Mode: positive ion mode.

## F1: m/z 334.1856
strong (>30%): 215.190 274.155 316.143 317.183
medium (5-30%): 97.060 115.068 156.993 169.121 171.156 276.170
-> No formula scored well. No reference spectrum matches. RT 31.7 min.

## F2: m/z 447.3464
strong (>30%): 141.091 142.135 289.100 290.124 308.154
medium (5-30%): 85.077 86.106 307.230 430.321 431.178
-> Ion formula probably C28H47O4+. A better scan would help confirm this. RT 31.1 min.

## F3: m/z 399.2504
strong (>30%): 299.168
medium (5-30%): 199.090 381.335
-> Composition C18H40O7P+; not identified further. A better scan would help confirm this. Some main peaks are unassigned, so the spectrum may be mixed. RT 33.0 min.

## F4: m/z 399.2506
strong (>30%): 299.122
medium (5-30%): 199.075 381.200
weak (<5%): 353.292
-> Composition C18H40O7P+; not identified further. A better scan would help confirm this. Some main peaks are unassigned, so the spectrum may be mixed. RT 34.0 min.

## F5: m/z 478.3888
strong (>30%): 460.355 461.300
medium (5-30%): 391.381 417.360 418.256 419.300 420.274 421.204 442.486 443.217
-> Ion formula probably C29H52NO4+. RT 33.1 min.

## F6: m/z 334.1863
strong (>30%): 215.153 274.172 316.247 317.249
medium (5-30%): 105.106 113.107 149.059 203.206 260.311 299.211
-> No formula scored well. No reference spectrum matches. RT 34.0 min.

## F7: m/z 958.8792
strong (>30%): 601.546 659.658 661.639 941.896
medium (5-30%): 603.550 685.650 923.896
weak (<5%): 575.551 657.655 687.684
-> Ion formula probably C61H116NO6+. RT 29.6 min.

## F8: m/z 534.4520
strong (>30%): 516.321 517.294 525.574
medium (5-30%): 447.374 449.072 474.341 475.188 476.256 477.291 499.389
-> Ion formula probably C33H60NO4+. A better scan would help confirm this. RT 31.4 min.

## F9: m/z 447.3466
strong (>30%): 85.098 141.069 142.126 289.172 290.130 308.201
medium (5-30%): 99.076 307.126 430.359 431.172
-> Ion formula probably C28H47O4+. Some main peaks are unassigned, so the spectrum may be mixed. RT 31.5 min.

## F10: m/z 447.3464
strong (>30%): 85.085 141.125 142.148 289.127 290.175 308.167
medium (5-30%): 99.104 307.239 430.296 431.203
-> Ion formula probably C28H47O4+. A better scan would help confirm this. Some main peaks are unassigned, so the spectrum may be mixed. RT 30.1 min.

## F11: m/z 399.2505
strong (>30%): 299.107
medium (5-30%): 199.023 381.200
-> Composition C18H40O7P+; not identified further. A better scan would help confirm this. Some main peaks are unassigned, so the spectrum may be mixed. RT 31.6 min.

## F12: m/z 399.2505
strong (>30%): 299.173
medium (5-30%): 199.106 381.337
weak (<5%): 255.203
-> Composition C18H40O7P+; not identified further. A better scan would help confirm this. Some main peaks are unassigned, so the spectrum may be mixed. RT 29.9 min.

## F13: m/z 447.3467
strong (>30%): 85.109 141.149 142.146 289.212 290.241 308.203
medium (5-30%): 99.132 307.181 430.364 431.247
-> Ion formula probably C28H47O4+. Some main peaks are unassigned, so the spectrum may be mixed. RT 30.5 min.

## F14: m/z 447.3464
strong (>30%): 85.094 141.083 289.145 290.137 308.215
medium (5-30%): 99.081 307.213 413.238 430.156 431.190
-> Ion formula probably C28H47O4+. Some main peaks are unassigned, so the spectrum may be mixed. RT 33.7 min.

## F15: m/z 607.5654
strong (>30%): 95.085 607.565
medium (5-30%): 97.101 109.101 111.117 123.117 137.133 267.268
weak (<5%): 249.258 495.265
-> Composition C39H75O4+; not identified further. Class: Glycerolipids. Estimated probability 1.00. RT 29.6 min.
Peaks: 95.085 = C7H11+ | 97.101 = C7H13+ | 109.101 = C8H13+ | 111.117 = C8H15+ | 123.117 = C9H15+ | 137.133 = C10H17+ | 249.258 = C18H33+ | 267.268 = C18H35O+ | 607.565 = C39H75O4+ precursor

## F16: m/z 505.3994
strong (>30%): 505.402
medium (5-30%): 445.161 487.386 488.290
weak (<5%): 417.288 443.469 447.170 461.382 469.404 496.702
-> Ion formula probably C30H53N2O4+. A better scan would help confirm this. RT 32.8 min.

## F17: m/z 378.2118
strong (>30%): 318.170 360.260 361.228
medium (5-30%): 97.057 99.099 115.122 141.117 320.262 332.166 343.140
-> Ion formula probably C17H32NO8+. A better scan would help confirm this. RT 31.7 min.

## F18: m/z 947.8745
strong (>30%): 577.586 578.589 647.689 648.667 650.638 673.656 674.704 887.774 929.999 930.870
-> Composition C59H115N2O6+; not identified further. This ion alone may not settle the call. RT 29.5 min.

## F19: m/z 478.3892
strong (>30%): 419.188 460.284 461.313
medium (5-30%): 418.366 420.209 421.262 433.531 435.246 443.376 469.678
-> Ion formula probably C29H52NO4+. A better scan would help confirm this. RT 30.4 min.

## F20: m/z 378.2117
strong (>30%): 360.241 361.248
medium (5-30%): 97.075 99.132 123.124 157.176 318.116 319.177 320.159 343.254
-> Ion formula probably C17H32NO8+. A better scan would help confirm this. RT 31.0 min.

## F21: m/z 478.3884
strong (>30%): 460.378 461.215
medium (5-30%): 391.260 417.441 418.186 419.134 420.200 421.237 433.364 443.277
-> Ion formula probably C29H52NO4+. RT 30.1 min.

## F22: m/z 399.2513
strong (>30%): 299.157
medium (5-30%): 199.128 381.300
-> Composition C18H40O7P+; not identified further. A better scan would help confirm this. Some main peaks are unassigned, so the spectrum may be mixed. RT 30.6 min.

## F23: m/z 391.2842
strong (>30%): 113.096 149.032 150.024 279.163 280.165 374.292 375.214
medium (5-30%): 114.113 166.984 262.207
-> Ion formula probably C24H39O4+. Some main peaks are unassigned, so the spectrum may be mixed. RT 30.5 min.

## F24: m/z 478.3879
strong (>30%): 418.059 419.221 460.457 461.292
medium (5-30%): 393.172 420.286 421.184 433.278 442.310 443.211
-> Ion formula probably C29H52NO4+. A better scan would help confirm this. RT 33.7 min.

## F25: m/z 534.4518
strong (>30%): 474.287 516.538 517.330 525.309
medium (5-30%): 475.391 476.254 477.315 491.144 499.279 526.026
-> Ion formula probably C33H60NO4+. A better scan would help confirm this. RT 32.1 min.

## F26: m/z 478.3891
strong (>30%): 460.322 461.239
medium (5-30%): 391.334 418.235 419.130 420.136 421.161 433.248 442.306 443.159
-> Ion formula probably C29H52NO4+. RT 32.7 min.

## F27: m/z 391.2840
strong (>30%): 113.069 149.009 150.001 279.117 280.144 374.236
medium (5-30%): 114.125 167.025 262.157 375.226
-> Composition C24H39O4+; not identified further. A better scan would help confirm this. Some main peaks are unassigned, so the spectrum may be mixed. RT 31.6 min.

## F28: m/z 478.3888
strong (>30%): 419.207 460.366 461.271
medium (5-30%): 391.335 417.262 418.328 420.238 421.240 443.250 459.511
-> Ion formula probably C29H52NO4+. RT 30.9 min.

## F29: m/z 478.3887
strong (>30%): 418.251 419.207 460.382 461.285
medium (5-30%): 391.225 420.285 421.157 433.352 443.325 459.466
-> Ion formula probably C29H52NO4+. A better scan would help confirm this. RT 31.6 min.

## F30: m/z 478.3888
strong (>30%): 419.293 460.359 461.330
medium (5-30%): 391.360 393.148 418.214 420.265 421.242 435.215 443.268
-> Ion formula probably C29H52NO4+. A better scan would help confirm this. RT 32.2 min.

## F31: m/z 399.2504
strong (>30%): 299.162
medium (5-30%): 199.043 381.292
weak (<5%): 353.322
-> Ion C18H40O7P+, likely [M+H]+ of C18H39O7P; structure open. Class: Organic phosphoric acids and derivatives. A better scan would help confirm this. Estimated probability 0.89. RT 33.5 min.
Possible structures for C18H39O7P [M+H]+ (probability): Tri(butoxyethyl)phosphate, CCCCOCCOP(=O)(OCCOCCCC)OCCOCCCC, p=57% | tris[1-(2-methylpropoxy)ethyl] phosphate, CC(C)COC(C)OP(=O)(OC(C)OCC(C)C)OC(C)OCC(C)C, p=3% | not listed, p=40%
Peaks: 299.162 = C12H28O6P+ loss of C6H12O

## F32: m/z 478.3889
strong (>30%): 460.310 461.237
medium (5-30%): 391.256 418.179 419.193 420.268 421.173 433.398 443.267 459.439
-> Ion formula probably C29H52NO4+. RT 29.7 min.

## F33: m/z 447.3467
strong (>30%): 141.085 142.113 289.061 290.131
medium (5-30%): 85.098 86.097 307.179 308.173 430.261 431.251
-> Ion formula probably C28H47O4+. A better scan would help confirm this. Some main peaks are unassigned, so the spectrum may be mixed. RT 33.1 min.

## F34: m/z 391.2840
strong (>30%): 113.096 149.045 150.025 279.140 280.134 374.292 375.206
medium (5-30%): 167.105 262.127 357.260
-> Ion formula probably C24H39O4+. Some main peaks are unassigned, so the spectrum may be mixed. RT 32.3 min.

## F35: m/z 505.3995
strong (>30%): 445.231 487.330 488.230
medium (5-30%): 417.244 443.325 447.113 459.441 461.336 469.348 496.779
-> Ion formula probably C30H53N2O4+. A better scan would help confirm this. RT 31.0 min.

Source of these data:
Instrument: LTQ Velos ETD
Study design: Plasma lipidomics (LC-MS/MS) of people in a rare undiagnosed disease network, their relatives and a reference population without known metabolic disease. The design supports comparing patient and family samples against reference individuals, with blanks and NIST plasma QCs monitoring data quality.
Method: LC-MS/MS lipidomics positive mode
Run type: pooled QC
Project: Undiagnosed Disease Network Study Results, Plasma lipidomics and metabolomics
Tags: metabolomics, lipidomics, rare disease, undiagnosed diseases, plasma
